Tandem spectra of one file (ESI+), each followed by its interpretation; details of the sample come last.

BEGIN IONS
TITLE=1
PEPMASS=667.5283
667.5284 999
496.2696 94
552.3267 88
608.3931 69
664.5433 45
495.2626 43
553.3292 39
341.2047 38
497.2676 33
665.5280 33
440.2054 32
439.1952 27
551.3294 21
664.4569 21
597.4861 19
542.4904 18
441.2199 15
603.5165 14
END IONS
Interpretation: No confident match or formula. It comes off at 11.0 min.

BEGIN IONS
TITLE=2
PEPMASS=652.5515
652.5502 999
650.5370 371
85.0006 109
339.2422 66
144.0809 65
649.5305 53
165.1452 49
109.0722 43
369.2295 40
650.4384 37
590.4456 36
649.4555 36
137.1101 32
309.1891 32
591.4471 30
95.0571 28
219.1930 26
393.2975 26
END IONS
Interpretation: Ion formula probably C39H74NO6+. It comes off at 11.2 min.

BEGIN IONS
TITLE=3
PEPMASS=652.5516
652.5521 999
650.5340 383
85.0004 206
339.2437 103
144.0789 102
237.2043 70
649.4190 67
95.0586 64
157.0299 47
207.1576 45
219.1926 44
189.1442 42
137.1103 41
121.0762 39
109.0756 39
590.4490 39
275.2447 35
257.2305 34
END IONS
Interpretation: Fragments with one fitting formula: 109.0756 C6H9N2+. It comes off at 11.8 min.

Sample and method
Organism or sample type: Sarcophyton glaucum
Instrument: maXis
Latitude and longitude as deposited: 7.26 N, 134.52 E
Setting: Short Drop-Off, outer slope
Extract: dichloromethane-methanol (1:1)
Method: C18 reverse phase, ESI positive, maXis
Material: soft coral crude extract
Strain: S. glaucum clade D
Title: Sarcophyton coral samples from Palau
